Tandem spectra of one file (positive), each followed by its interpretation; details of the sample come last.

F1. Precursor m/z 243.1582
- 225.1519 (11)
- 207.1378 (37) <C13H19O2+ (2 H2O lost)>
- 167.1065 (21) <C10H15O2+ (C3H8O2 lost)>
- 155.0701 (10) <C8H11O3+ (C5H12O lost)>
- 153.0910 (27) <C9H13O2+ (C4H10O2 lost)>
- 149.0961 (34) <C10H13O+ (C3H10O3 lost)>
- 132.1021 (10)
- 125.0962 (21) <C8H13O+ (C5H10O3 lost)>
- 123.0806 (24) <C8H11O+ (C5H12O3 lost)>
- 121.1014 (11) <C9H13+ (C4H10O4 lost)>
- 119.0858 (11) <C9H11+ (C4H12O4 lost)>
- 114.0916 (100)
- 109.1015 (12) <C8H13+ (C5H10O4 lost)>
- 109.0651 (19) <C7H9O+ (C6H14O3 lost)>
- 107.0858 (19) <C8H11+ (C5H12O4 lost)>
- 101.0602 (13) <C5H9O2+ (C8H14O2 lost)>
- 99.0445 (23) <C5H7O2+ (C8H16O2 lost)>
- 97.0653 (9) <C6H9O+ (C7H14O3 lost)>
- 95.0860 (9) <C7H11+ (C6H12O4 lost)>
- 95.0496 (54) <C6H7O+ (C7H16O3 lost)>
- 85.0653 (9) <C5H9O+ (C8H14O3 lost)>
- 81.0705 (12) <C6H9+ (C7H14O4 lost)>
-> Ion C13H23O4+, likely [M+H]+ of C13H22O4; structure open. Observed at 2.1 min.

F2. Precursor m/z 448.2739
- 395.2354 (4)
- 287.1538 (4)
- 219.1224 (7) <C10H19O5+>
- 213.1118 (19) <C11H17O4+>
- 195.1016 (8) <C11H15O3+>
- 181.0521 (3)
- 177.1127 (4) <C8H17O4+>
- 175.0966 (5) <C8H15O4+>
- 167.0701 (19) <C9H11O3+>
- 163.0753 (11) <C10H11O2+>
- 157.0878 (4)
- 135.0818 (3)
- 133.0858 (13)
- 131.0704 (16) <C6H11O3+>
- 123.0456 (3)
- 117.0928 (3)
- 113.0601 (13) <C6H9O2+>
- 107.0505 (4)
- 95.0496 (6) <C6H7O+>
- 89.0602 (25) <C4H9O2+>
- 88.0480 (4)
- 87.0446 (100) <C4H7O2+>
-> Best ion formula, uncertain: C18H42NO11+. Observed at 2.1 min.

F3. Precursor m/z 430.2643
- 430.2635 (20) <C18H40NO10+ precursor>
- 386.2095 (10)
- 385.2067 (48) <C16H33O10+ (C2H7N lost)>
- 371.2270 (7) <C16H35O9+ (C2H5NO lost)>
- 339.2029 (7) <C15H31O8+ (C3H9NO2 lost)>
- 235.1212 (9)
- 207.1247 (6)
- 191.0912 (11) <C8H15O5+>
- 177.1120 (28) <C8H17O4+>
- 175.0963 (10) <C8H15O4+>
- 163.0961 (6) <C7H15O4+>
- 163.0389 (6) <C9H7O3+>
- 151.0395 (6) <C8H7O3+>
- 147.0652 (15) <C6H11O4+>
- 133.0860 (80)
- 131.0704 (17) <C6H11O3+>
- 114.0916 (9)
- 104.0427 (6)
- 103.0393 (100) <C4H7O3+>
- 101.0601 (6) <C5H9O2+>
- 89.0602 (89) <C4H9O2+>
- 87.0446 (49) <C4H7O2+>
-> [M+NH4]+ of C18H36O10; a weak lead is CCOC(=O)COCCOCCOCCOCCOCCOCCOCCO or something close to it. Class: Carboxylic acids and derivatives. Observed at 2.1 min.
Ranked candidates for C18H36O10 [M+NH4]+: CCOC(=O)COCCOCCOCCOCCOCCOCCOCCO (0.39); COC(=O)CCOCCOCCOCCOCCOCCOCCOCCO (0.05); something else (0.56)

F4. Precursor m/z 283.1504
- 283.1510 (100) <C13H24NaO5+ precursor>
- 266.1452 (5)
- 265.1412 (28) <C13H22NaO4+ (H2O lost)>
- 247.1324 (4)
- 207.1016 (3)
- 205.1224 (3) <C13H17O2+ (H7NaO3 lost)>
- 196.0730 (3)
- 189.0912 (2)
- 165.0907 (3) <C10H13O2+ (C3H11NaO3 lost)>
- 133.0860 (7)
- 127.0756 (2) <C7H11O2+ (C6H13NaO3 lost)>
- 125.0599 (3) <C7H9O2+ (C6H15NaO3 lost)>
- 123.0807 (4) <C8H11O+ (C5H13NaO4 lost)>
- 111.0806 (2) <C7H11O+ (C6H13NaO4 lost)>
- 109.0651 (4) <C7H9O+ (C6H15NaO4 lost)>
- 107.0858 (2) <C8H11+ (C5H13NaO5 lost)>
- 103.0758 (3) <C5H11O2+ (C8H13NaO3 lost)>
- 99.0445 (8) <C5H7O2+ (C8H17NaO3 lost)>
- 97.0652 (3) <C6H9O+ (C7H15NaO4 lost)>
- 95.0860 (2) <C7H11+ (C6H13NaO5 lost)>
- 95.0497 (4) <C6H7O+ (C7H17NaO4 lost)>
- 89.0602 (8) <C4H9O2+ (C9H15NaO3 lost)>
-> Best ion formula, uncertain: C13H24NaO5+. This scan alone may not settle the call. Observed at 2.1 min.

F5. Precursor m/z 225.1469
- 209.0808 (19)
- 207.1403 (25)
- 207.0652 (18)
- 181.0494 (29)
- 177.0546 (27)
- 167.1066 (18) <C10H15O2+ (C3H6O lost)>
- 167.0702 (100) <C9H11O3+ (C4H10 lost)>
- 165.1272 (18) <C11H17O+ (C2H4O2 lost)>
- 161.1325 (20) <C12H17+ (CH2O2 + H2O lost)>
- 155.0703 (26) <C8H11O3+ (C5H10 lost)>
- 149.0961 (43) <C10H13O+ (C3H8O2 lost)>
- 139.0753 (21) <C8H11O2+ (C5H10O lost)>
- 123.0806 (54) <C8H11O+ (C5H10O2 lost)>
- 121.1014 (36) <C9H13+ (C4H8O3 lost)>
- 121.0650 (17) <C8H9O+ (C5H12O2 lost)>
- 119.0857 (31) <C9H11+ (C4H10O3 lost)>
- 109.0651 (24) <C7H9O+ (C6H12O2 lost)>
- 107.0859 (28) <C8H11+ (C5H10O3 lost)>
- 99.0445 (42) <C5H7O2+ (C8H14O lost)>
- 95.0860 (29) <C7H11+ (C6H10O3 lost)>
- 95.0496 (28) <C6H7O+ (C7H14O2 lost)>
- 93.0703 (24) <C7H9+ (C6H12O3 lost)>
-> Ion C13H21O3+, likely [M+H]+ of C13H20O3; structure open. Observed at 2.1 min.

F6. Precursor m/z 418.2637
- 352.2046 (2)
- 351.2008 (7) <C16H31O8+ (CH9NO2 lost)>
- 263.1487 (2)
- 219.1223 (3)
- 177.1120 (3)
- 175.0964 (12) <C8H15O4+>
- 157.0858 (4) <C8H13O3+>
- 133.0860 (14)
- 131.0704 (16) <C6H11O3+>
- 117.0912 (3)
- 113.0600 (11) <C6H9O2+>
- 95.0496 (4)
- 89.0602 (20) <C4H9O2+>
- 88.0479 (5)
- 87.0446 (100) <C4H7O2+>
-> [M+NH4]+ of C17H36O10; a weak lead is COC(O)COCCOCCOCCOCCOCCOCCOCCO or something close to it. Observed at 2.1 min.
Ranked candidates for C17H36O10 [M+NH4]+: COC(O)COCCOCCOCCOCCOCCOCCOCCO (0.17); something else (0.83)

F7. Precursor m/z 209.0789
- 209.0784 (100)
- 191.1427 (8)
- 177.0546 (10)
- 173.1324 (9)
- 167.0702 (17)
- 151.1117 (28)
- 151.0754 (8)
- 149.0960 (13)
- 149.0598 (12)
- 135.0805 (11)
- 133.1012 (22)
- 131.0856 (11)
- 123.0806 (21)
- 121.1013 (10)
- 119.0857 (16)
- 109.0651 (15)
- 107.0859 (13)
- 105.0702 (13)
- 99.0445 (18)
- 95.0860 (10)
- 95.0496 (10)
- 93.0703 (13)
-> Small ions: 135.0805 C9H11O+, 123.0806 C8H11O+, 109.0651 C7H9O+, 107.0859 C8H11+, 99.0445 C5H7O2+, 95.0860 C7H11+, 95.0496 C6H7O+, 93.0703 C7H9+. Observed at 2.1 min.

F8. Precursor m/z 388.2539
- 372.2315 (7)
- 371.2274 (29) <C16H35O9+ (NH3 lost)>
- 327.2002 (3)
- 283.1743 (3)
- 221.1387 (3)
- 219.0646 (2)
- 178.1157 (2)
- 177.1121 (22) <C8H17O4+ (*CCOCCOCCOCCO)>
- 137.0960 (4)
- 134.0893 (6)
- 133.0860 (75)
- 131.0701 (3)
- 123.0803 (3)
- 123.0444 (4)
- 114.0917 (3)
- 90.0636 (5)
- 89.0602 (100) <C4H9O2+ (*CCOCCO)>
- 87.0446 (6) <C4H7O2+>
-> [M+NH4]+ of C16H34O9, probably Octaethylene glycol, OCCOCCOCCOCCOCCOCCOCCOCCO. Class: Organooxygen compounds. Observed at 2.1 min.
Ranked candidates for C16H34O9 [M+NH4]+: Octaethylene glycol, OCCOCCOCCOCCOCCOCCOCCOCCO (0.89); something else (0.11)

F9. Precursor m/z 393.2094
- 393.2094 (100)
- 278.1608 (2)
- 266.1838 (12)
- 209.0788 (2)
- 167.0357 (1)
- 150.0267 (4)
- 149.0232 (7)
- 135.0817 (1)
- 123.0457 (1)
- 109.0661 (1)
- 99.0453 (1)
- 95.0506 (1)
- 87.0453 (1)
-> Best ion formula, uncertain: C16H34NaO9+. Another ion of the same compound would help confirm this. Observed at 2.1 min.

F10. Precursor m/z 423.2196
- 423.2200 (100) <C17H36NaO10+ precursor>
- 393.2070 (3)
- 392.1967 (21)
- 391.1934 (95) <C16H32NaO9+ (CH4O lost)>
- 391.1210 (3)
- 291.0907 (6)
- 235.0625 (2)
- 205.0527 (2)
- 180.1021 (9)
- 165.0568 (6)
- 163.0410 (5)
- 152.1086 (3)
- 151.0389 (4) <C8H7O3+>
- 147.0458 (3)
- 139.0390 (16) <C7H7O3+>
- 137.0612 (3)
- 125.0611 (2)
- 124.0406 (3)
- 123.0442 (11) <C7H7O2+>
- 116.0720 (3)
- 114.0916 (6)
- 106.0301 (3)
-> Ion C17H36NaO10+, likely [M+Na]+ of C17H36O10; structure open. Another ion of the same compound would help confirm this. Observed at 2.1 min.

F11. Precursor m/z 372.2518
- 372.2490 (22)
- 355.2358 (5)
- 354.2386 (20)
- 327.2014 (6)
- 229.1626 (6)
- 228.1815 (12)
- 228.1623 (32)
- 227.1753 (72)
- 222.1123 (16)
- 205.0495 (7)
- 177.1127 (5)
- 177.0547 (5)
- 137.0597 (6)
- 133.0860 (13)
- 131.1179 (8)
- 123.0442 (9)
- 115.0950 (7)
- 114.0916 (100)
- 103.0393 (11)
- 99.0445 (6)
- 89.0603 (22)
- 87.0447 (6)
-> Small ions: 131.1179 C6H15N2O+, 123.0442 C7H7O2+, 114.0916 C6H12NO+, 103.0393 C4H7O3+, 99.0445 C5H7O2+, 89.0603 C4H9O2+, 87.0447 C4H7O2+. Possible markers: 89.0603 (polyethylene glycol unit). Observed at 2.1 min.

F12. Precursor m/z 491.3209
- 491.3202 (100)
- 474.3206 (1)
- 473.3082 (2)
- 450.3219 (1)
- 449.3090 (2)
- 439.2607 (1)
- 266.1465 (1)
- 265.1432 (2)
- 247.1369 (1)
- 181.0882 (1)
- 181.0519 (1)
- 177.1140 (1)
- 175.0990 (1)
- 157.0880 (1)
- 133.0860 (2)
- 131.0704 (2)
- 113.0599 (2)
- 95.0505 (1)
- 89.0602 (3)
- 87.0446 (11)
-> Small ions: 131.0704 C6H11O3+, 113.0599 C6H9O2+, 89.0602 C4H9O2+, 87.0446 C4H7O2+. Possible markers: 89.0602 (polyethylene glycol unit). Observed at 2.1 min.

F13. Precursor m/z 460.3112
- 460.3114 (15) <C20H46NO10+ precursor>
- 416.2568 (11)
- 415.2533 (40) <C18H39O10+ (C2H7N lost)>
- 371.2266 (4)
- 327.2008 (3)
- 283.1752 (3)
- 265.1430 (3)
- 239.1492 (2)
- 221.1381 (7) <C10H21O5+>
- 178.1154 (3)
- 177.1120 (30) <C8H17O4+>
- 134.0893 (7)
- 133.0860 (87)
- 131.0704 (3)
- 90.0634 (5)
- 89.0602 (100) <C4H9O2+>
- 87.0446 (6) <C4H7O2+>
-> [M+NH4]+ of C20H42O10; best candidate, uncertain: PEG-10EO, CCOCCOCCOCCOCCOCCOCCOCCOCCOCCO. Class: Organooxygen compounds. Observed at 2.2 min.
Ranked candidates for C20H42O10 [M+NH4]+: PEG-10EO, CCOCCOCCOCCOCCOCCOCCOCCOCCOCCO (0.55); something else (0.45)

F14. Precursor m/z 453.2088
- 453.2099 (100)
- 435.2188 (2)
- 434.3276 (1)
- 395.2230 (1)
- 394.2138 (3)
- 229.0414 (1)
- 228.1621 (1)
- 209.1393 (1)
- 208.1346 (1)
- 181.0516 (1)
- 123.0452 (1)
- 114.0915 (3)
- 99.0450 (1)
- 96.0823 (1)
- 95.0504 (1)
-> The ion is C18H38KO10+. Another ion of the same compound would help confirm this. Observed at 2.2 min.

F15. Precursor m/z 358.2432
- 342.2203 (9)
- 341.2167 (39) <C15H33O8+ (NH3 lost)>
- 297.1909 (3)
- 253.1643 (3)
- 214.1439 (3)
- 177.1120 (15) <C8H17O4+ (C7H19NO4 lost)>
- 148.1048 (4)
- 147.1015 (41) <C7H15O3+ (*CCOCCOCCOC)>
- 134.0893 (4)
- 133.0860 (56)
- 114.0916 (3)
- 104.0790 (6)
- 103.0757 (100) <C5H11O2+ (*CCOCCOC)>
- 90.0635 (4)
- 89.0602 (74) <C4H9O2+>
- 87.0445 (3)
-> [M+NH4]+ of C15H32O8, probably COCCOCCOCCOCCOCCOCCOCCO. Class: Organooxygen compounds. Observed at 2.2 min.
Ranked candidates for C15H32O8 [M+NH4]+: COCCOCCOCCOCCOCCOCCOCCO (0.76); something else (0.24)

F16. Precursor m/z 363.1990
- 363.1994 (100) <C15H32NaO8+ precursor>
- 313.1062 (1)
- 250.0818 (1)
- 165.0546 (1) <C9H9O3+ (C6H23NaO5 lost)>
- 163.0750 (1) <C10H11O2+>
- 162.0676 (2) <C10H10O2+•>
- 137.0597 (1) <C8H9O2+>
- 131.0493 (1) <C9H7O+>
- 127.0404 (1)
- 123.0443 (1) <C7H7O2+>
- 109.0650 (1) <C7H9O+>
- 107.0496 (1) <C7H7O+>
- 99.0445 (1) <C5H7O2+>
- 95.0505 (1)
- 85.0296 (1)
-> [M+Na]+ of C15H32O8, probably COCCOCCOCCOCCOCCOCCOCCO. Class: Organooxygen compounds. Another ion of the same compound would help confirm this. Observed at 2.2 min.

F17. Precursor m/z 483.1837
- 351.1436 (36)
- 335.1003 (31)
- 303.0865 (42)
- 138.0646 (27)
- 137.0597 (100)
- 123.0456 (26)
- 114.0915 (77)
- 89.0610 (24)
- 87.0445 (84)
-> Mass differences fit C5H8O4 to 351.1436. Small ions: 114.0915 C6H12NO+, 87.0445 C4H7O2+. Observed at 2.2 min.

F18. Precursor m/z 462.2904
- 447.3528 (2)
- 395.2265 (5) <C18H35O9+ (CH9NO2 lost)>
- 219.1224 (7) <C10H19O5+>
- 201.1122 (3)
- 177.1121 (7) <C8H17O4+>
- 175.0965 (7) <C8H15O4+>
- 157.0863 (4)
- 137.0613 (2)
- 134.0894 (6)
- 133.0860 (26)
- 131.0703 (18) <C6H11O3+>
- 117.0910 (3)
- 113.0600 (13) <C6H9O2+>
- 103.0393 (4) <C4H7O3+>
- 95.0496 (5) <C6H7O+>
- 91.0654 (2)
- 90.0644 (6)
- 89.0602 (41) <C4H9O2+>
- 88.0480 (5)
- 87.0446 (100) <C4H7O2+>
- 85.0296 (2)
-> Ion C19H44NO11+, likely [M+NH4]+ of C19H40O11; structure open. Class: Organooxygen compounds. Observed at 2.2 min.
Ranked candidates for C19H40O11 [M+NH4]+: COC(O)COCCOCCOCCOCCOCCOCCOCCOCCO (0.18); OCCOCCOCCOCCOCCOCCOCCOCCOCCOCO (0.05); something else (0.77)

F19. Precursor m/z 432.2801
- 416.2593 (5)
- 415.2537 (21) <C18H39O10+ (NH3 lost)>
- 303.0863 (22)
- 221.1416 (4)
- 181.0519 (3)
- 177.1122 (24) <C8H17O4+ (*CCOCCOCCOCCO)>
- 175.0989 (3)
- 163.0621 (3)
- 151.0389 (11) <C8H7O3+>
- 145.0495 (11) <C6H9O4+>
- 134.0894 (7)
- 133.0860 (75)
- 133.0497 (23) <C5H9O4+>
- 127.0391 (6) <C6H7O3+>
- 123.0443 (4)
- 115.0393 (26) <C5H7O3+>
- 99.0445 (4)
- 97.0289 (16) <C5H5O2+>
- 90.0635 (5)
- 89.0603 (100) <C4H9O2+ (*CCOCCO)>
- 87.0447 (20) <C4H7O2+>
- 85.0290 (15) <C4H5O2+>
-> [M+NH4]+ of C18H38O10, probably Nonaethylene glycol, OCCOCCOCCOCCOCCOCCOCCOCCOCCO. Class: Organooxygen compounds. Observed at 2.2 min.
Ranked candidates for C18H38O10 [M+NH4]+: Nonaethylene glycol, OCCOCCOCCOCCOCCOCCOCCOCCOCCO (0.83); something else (0.17)

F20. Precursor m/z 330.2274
- 330.2274 (52) <C17H32NO5+ precursor>
- 200.1030 (19)
- 182.0923 (3)
- 163.0754 (4) <C10H11O2+ (C7H21NO3 lost)>
- 159.0771 (2)
- 151.0755 (3)
- 149.0597 (3)
- 147.0653 (2)
- 137.0710 (2)
- 137.0597 (3)
- 129.0548 (5) <C6H9O3+>
- 128.1071 (4)
- 123.1170 (20) <C9H15+>
- 116.0709 (6) <C5H10NO2+>
- 107.0497 (3)
- 103.0951 (6)
- 102.0918 (100) <C5H12NO+>
- 101.0235 (3)
- 99.0447 (4)
- 85.0402 (4)
- 84.0812 (3)
- 81.0706 (6) <C6H9+>
-> Ion C17H32NO5+, likely [M+H]+ of C17H31NO5; structure open. Class: Fatty Acyls. Observed at 2.2 min.
Ranked candidates for C17H31NO5 [M+H]+: CCOC(=O)CCC(=O)OC1CC(C)(C)N(CCO)C(C)(C)C1 (in silico) (0.20); CCOC(=O)CCC(=O)OC(C)N1C(C)(C)CC(O)CC1(C)C (0.03); something else (0.77)

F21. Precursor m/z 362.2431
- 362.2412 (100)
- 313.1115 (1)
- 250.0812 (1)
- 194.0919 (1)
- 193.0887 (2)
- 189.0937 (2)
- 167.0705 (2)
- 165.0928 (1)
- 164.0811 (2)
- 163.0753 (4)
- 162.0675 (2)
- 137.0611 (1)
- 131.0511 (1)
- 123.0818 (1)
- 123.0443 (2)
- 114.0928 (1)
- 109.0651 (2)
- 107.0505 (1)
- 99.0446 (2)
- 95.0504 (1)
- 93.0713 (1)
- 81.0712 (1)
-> Best ion formula, uncertain: C18H33N3NaO3+. Another ion of the same compound would help confirm this. Observed at 2.2 min.

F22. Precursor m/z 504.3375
- 504.3376 (14) <C22H50NO11+ precursor>
- 460.2831 (8)
- 459.2796 (29) <C20H43O11+ (C2H7N lost)>
- 415.2533 (3)
- 371.2268 (2)
- 283.1748 (3)
- 221.1383 (6) <C10H21O5+>
- 178.1155 (4)
- 177.1120 (30) <C8H17O4+>
- 175.0964 (2)
- 134.0893 (7)
- 133.0860 (89)
- 131.0703 (4)
- 90.0635 (5)
- 89.0602 (100) <C4H9O2+>
- 87.0446 (7) <C4H7O2+>
-> [M+NH4]+ of C22H46O11; best candidate, uncertain: CCOCCOCCOCCOCCOCCOCCOCCOCCOCCOCCO. Class: Organooxygen compounds. Observed at 2.3 min.
Ranked candidates for C22H46O11 [M+NH4]+: CCOCCOCCOCCOCCOCCOCCOCCOCCOCCOCCO (0.64); OCCOCCOCCOCCOCCCCOCCOCCOCCOCCOCCO (0.03); something else (0.33)

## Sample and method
Source given for the study: environmental samples
Acquired on: Q Exactive
Preparation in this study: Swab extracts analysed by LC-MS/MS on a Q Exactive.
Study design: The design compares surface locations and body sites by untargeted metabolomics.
Sample: material: car surface swab; area: Driver
Project: MS Human habitat Group 3
Accession: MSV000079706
